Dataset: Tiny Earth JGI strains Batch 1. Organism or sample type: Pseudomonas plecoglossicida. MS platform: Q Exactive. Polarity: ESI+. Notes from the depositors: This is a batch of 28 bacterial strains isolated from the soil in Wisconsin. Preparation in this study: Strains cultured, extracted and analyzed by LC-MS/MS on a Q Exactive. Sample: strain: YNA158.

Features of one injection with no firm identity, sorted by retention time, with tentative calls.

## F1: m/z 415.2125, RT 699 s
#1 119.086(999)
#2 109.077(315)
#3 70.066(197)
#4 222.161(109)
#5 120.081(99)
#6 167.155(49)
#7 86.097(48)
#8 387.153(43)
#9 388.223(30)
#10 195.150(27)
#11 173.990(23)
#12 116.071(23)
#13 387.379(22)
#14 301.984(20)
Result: By mass alone: 120.081 C8H10N+, 119.086 C9H11+, 109.077 C6H9N2+.

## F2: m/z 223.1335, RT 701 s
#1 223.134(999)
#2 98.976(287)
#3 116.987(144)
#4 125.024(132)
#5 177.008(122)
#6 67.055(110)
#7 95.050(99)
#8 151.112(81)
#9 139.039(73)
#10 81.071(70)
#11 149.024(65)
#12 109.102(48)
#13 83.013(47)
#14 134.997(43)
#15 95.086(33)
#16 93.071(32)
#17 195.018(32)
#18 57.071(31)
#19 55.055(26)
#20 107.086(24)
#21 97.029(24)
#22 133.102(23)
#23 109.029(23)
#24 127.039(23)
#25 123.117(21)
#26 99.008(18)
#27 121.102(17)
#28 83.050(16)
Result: Best ion formula, uncertain: C13H19O3+.
Peak formulas, by exact mass: 223.134: C13H19O3+ precursor | 151.112: C10H15O+ (loss of C3H4O2) | 139.039: C7H7O3+ (loss of C6H12) | 133.102: C10H13+ (loss of C3H6O3) | 127.039: C6H7O3+ (loss of C7H12) | 125.024: C6H5O3+ (loss of C7H14) | 123.117: C9H15+ | 121.102: C9H13+ | 109.102: C8H13+ | 109.029: C6H5O2+ | 107.086: C8H11+ | 99.008: C4H3O3+ | 97.029: C5H5O2+ | 95.086: C7H11+ | 95.050: C6H7O+ | 93.071: C7H9+ | 83.050: C5H7O+ | 83.013: C4H3O2+ | 81.071: C6H9+ | 67.055: C5H7+ | 57.071: C4H9+ | 55.055: C4H7+

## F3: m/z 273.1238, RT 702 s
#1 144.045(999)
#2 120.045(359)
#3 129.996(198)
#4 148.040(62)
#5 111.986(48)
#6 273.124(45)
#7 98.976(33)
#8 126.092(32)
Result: Ion C15H17N2O3+, likely [M+H]+ of C15H16N2O3; structure open.
Peak formulas, by exact mass: 273.124: C15H17N2O3+ precursor | 148.040: C8H6NO2+ | 144.045: C9H6NO+ | 120.045: C7H6NO+

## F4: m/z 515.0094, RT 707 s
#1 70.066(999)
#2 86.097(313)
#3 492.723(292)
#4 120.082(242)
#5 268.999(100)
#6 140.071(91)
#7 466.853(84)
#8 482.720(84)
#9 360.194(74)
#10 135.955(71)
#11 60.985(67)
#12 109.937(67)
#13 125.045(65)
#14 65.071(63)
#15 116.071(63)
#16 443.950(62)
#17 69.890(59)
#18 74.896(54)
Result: By mass alone: 140.071 C7H10NO2+, 120.082 C8H10N+, 116.071 C5H10NO2+. Possible markers: 120.082 (phenylalanine immonium).

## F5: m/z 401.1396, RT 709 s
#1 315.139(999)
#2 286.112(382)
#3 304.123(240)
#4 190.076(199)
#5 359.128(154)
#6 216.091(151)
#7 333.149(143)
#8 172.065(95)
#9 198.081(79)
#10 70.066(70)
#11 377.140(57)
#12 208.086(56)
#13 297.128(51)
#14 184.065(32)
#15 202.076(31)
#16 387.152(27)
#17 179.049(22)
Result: Losses from the precursor: C3H2O3 to 315.139. Formula candidates: C17H23ClFN4O4+ (score 0.72, explains 85%). The first would be C17H22ClFN4O4 as [M+H]+.

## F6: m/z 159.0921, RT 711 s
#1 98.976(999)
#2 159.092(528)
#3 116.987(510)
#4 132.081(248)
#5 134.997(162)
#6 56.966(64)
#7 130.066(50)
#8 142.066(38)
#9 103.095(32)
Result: Best ion formula, uncertain: C10H11N2+. Some main peaks are unassigned, so the spectrum may be mixed.

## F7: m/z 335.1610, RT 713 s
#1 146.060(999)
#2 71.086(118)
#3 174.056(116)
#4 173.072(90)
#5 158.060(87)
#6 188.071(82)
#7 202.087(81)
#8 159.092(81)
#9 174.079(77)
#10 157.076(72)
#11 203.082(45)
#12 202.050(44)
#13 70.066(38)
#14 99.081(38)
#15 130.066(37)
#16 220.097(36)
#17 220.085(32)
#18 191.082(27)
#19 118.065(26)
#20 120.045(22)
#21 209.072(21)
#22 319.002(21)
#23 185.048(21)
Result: Ion C17H23N2O5+, likely [M+H]+ of C17H22N2O5; structure open.
Peak formulas, by exact mass: 203.082: C11H11N2O2+ | 202.087: C12H12NO2+ | 202.050: C11H8NO3+ | 188.071: C11H10NO2+ | 174.056: C10H8NO2+ | 173.072: C10H9N2O+ | 159.092: C10H11N2+ | 158.060: C10H8NO+ | 157.076: C10H9N2+ | 146.060: C9H8NO+ | 71.086: C5H11+
Chance of each structure for C17H22N2O5 [M+H]+: CC(C)CC(NC(Cc1c[nH]c2ccc(O)cc12)C(=O)O)C(=O)O (0.15) | O=C(CCCCCO)NC(Cc1c[nH]c2ccc(O)cc12)C(=O)O (in silico) (0.12) | something else (0.73)

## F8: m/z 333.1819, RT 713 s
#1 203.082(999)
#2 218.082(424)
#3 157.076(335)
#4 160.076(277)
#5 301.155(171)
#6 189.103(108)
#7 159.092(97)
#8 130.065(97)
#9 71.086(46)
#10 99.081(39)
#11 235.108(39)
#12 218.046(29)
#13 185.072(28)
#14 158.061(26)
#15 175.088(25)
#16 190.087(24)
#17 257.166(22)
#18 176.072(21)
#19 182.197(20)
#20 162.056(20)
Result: Ion C18H25N2O4+, likely [M+H]+ of C18H24N2O4; structure open.
Peak formulas, by exact mass: 301.155: C17H21N2O3+ (loss of CH4O) | 218.082: C12H12NO3+ | 203.082: C11H11N2O2+ | 189.103: C11H13N2O+ | 160.076: C10H10NO+ | 159.092: C10H11N2+ | 157.076: C10H9N2+ | 130.065: C9H8N+ | 71.086: C5H11+
Chance of each structure for C18H24N2O4 [M+H]+: CCCCCC(=O)NC(Cc1c[nH]c2ccc(O)cc12)C(=O)OC (0.10) | something else (0.90)

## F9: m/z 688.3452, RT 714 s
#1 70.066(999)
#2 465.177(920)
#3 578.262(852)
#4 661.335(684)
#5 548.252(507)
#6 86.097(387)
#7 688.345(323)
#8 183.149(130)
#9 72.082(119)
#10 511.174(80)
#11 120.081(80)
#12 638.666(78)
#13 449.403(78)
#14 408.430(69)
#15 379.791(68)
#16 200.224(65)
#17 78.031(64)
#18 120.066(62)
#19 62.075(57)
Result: Ion C34H47N7NaO7+, likely [M+Na]+ of C34H47N7O7; structure open. Another ion of the same compound would help confirm this.
Peak formulas, by exact mass: 688.345: C34H47N7NaO7+ precursor | 661.335: C33H46N6NaO7+ (loss of HCN) | 548.252: C29H34N5O6+ | 511.174: C29H28NaO7+ | 465.177: C22H26N4NaO6+ | 183.149: C10H19N2O+ | 120.081: C8H10N+ | 120.066: C4H10NO3+ | 86.097: C5H12N+ | 72.082: C4H10N+ | 70.066: C4H8N+

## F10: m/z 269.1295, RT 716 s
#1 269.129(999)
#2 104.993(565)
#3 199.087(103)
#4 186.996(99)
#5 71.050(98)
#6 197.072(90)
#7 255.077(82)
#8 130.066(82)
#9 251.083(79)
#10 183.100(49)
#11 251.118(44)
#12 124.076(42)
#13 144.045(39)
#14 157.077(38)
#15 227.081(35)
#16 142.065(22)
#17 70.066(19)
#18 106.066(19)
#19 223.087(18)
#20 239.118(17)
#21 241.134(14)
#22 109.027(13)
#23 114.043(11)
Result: By mass alone: 157.077 C10H9N2+, 144.045 C9H6NO+, 130.066 C9H8N+, 124.076 C7H10NO+.

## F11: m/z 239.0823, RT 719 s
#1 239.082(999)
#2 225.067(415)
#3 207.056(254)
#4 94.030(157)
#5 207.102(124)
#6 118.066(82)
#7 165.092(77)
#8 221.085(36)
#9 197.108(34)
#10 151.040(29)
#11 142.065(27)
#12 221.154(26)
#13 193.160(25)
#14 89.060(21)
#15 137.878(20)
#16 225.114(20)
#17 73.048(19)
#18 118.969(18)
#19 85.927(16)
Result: Ion C14H11N2O2+, likely [M+H]+ of C14H10N2O2; structure open.
Peak formulas, by exact mass: 239.082: C14H11N2O2+ precursor | 225.067: C13H9N2O2+ (loss of CH2) | 207.056: C13H7N2O+ (loss of CH4O) | 142.065: C10H8N+ (loss of C4H3NO2) | 118.066: C8H8N+ | 94.030: C5H4NO+
Chance of each structure for C14H10N2O2 [M+H]+: methyl phenazine-1-carboxylate, COC(=O)c1cccc2nc3ccccc3nc12 (0.43) | something else (0.57)

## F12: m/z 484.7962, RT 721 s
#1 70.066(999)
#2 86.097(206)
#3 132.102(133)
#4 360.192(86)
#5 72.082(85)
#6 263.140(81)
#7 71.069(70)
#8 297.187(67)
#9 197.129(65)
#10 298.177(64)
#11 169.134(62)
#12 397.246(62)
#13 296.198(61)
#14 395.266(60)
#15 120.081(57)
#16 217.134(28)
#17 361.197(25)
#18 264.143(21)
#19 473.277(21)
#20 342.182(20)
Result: By mass alone: 169.134 C9H17N2O+, 132.102 C6H14NO2+, 120.081 C8H10N+, 86.097 C5H12N+. Possible markers: 86.097 (leucine or isoleucine immonium).

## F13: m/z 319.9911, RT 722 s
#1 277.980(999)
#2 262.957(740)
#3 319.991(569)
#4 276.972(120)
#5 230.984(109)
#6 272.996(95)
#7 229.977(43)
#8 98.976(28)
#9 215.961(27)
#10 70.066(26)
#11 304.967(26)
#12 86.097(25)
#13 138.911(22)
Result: Reads as inorganic or metal-containing ion.

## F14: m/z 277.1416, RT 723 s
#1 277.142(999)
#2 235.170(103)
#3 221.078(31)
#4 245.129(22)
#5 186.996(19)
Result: Best ion formula, uncertain: C14H22NaO4+.

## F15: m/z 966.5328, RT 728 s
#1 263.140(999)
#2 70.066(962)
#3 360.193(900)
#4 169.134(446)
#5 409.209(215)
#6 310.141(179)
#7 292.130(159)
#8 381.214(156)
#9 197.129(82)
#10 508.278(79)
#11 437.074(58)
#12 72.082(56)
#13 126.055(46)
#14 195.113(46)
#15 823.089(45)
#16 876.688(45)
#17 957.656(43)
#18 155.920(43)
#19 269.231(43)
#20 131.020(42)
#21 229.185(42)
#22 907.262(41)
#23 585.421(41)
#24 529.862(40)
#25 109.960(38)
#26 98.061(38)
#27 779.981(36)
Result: Ion C48H72N9O12+, likely [M+H]+ of C48H71N9O12; structure open.
Peak formulas, by exact mass: 360.193: C19H26N3O4+ | 310.141: C14H20N3O5+ | 292.130: C14H18N3O4+ | 263.140: C14H19N2O3+ | 197.129: C10H17N2O2+ | 195.113: C10H15N2O2+ | 169.134: C9H17N2O+ | 126.055: C6H8NO2+ | 72.082: C4H10N+ | 70.066: C4H8N+

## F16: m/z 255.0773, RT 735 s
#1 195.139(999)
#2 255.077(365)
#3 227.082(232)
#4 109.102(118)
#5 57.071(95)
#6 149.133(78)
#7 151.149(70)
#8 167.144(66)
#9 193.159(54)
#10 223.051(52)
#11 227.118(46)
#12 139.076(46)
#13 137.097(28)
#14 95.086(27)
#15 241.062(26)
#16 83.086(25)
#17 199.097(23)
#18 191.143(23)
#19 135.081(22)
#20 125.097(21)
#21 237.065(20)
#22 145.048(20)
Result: Ion formula C14H11N2O3+; adduct and structure open. A better scan would help confirm this. Some main peaks are unassigned, so the spectrum may be mixed.

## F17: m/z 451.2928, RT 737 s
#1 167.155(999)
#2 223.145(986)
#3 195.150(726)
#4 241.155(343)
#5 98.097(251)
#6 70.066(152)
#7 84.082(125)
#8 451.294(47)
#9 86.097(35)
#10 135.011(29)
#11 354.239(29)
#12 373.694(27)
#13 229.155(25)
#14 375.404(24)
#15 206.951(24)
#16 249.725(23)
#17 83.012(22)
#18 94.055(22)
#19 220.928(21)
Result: Best ion formula, uncertain: C23H39N4O5+.
Peak formulas, by exact mass: 451.294: C23H39N4O5+ precursor | 241.155: C12H21N2O3+ | 223.145: C12H19N2O2+ | 195.150: C11H19N2O+ | 167.155: C10H19N2+ | 98.097: C6H12N+ | 84.082: C5H10N+ | 70.066: C4H8N+

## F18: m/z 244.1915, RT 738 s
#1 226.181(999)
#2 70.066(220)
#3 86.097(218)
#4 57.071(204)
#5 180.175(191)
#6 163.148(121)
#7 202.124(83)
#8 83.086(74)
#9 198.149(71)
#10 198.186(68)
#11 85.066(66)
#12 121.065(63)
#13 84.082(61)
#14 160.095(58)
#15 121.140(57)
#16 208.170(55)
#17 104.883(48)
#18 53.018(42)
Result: Ion C13H26NO3+, likely [M+H]+ of C13H25NO3; structure open.
Peak formulas, by exact mass: 226.181: C13H24NO2+ (loss of H2O) | 208.170: C13H22NO+ (loss of 2 H2O) | 198.186: C12H24NO+ (loss of CH2O2) | 198.149: C11H20NO2+ (loss of C2H6O) | 180.175: C12H22N+ (loss of CH2O2 + H2O) | 163.148: C12H19+ (loss of CH7NO3) | 121.065: C8H9O+ | 86.097: C5H12N+ | 85.066: C5H9O+ | 84.082: C5H10N+ | 83.086: C6H11+ | 70.066: C4H8N+ | 57.071: C4H9+
Chance of each structure for C13H25NO3 [M+H]+: CCCCCC(CC)N1CC(O)CC1C(=O)O (0.09) | CCCCCC(O)C=CCNCCCC(=O)O (0.08) | N-Undecanoylglycine, CCCCCCCCCCC(=O)NCC(=O)O (0.06) | CC(C)=CCCC(C)CNC(C(=O)O)C(C)O (0.05) | something else (0.72)

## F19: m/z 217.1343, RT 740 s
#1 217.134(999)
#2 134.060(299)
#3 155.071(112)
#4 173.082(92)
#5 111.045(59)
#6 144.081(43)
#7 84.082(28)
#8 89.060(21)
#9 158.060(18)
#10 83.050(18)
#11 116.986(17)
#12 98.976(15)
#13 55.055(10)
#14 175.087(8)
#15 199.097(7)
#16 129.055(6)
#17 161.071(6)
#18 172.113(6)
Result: Ion C13H17N2O+, likely [M+H]+ of C13H16N2O; structure open.
Peak formulas, by exact mass: 217.134: C13H17N2O+ precursor | 158.060: C10H8NO+ (loss of C3H9N) | 144.081: C10H10N+ (loss of C3H7NO) | 134.060: C8H8NO+ (loss of C5H9N) | 84.082: C5H10N+ | 83.050: C5H7O+
Chance of each structure for C13H16N2O [M+H]+: 1-(4-piperidinyl)-1,3-dihydro-2h-indol-2-one, O=C1Cc2ccccc2N1C1CCNCC1 (0.13) | something else (0.87)
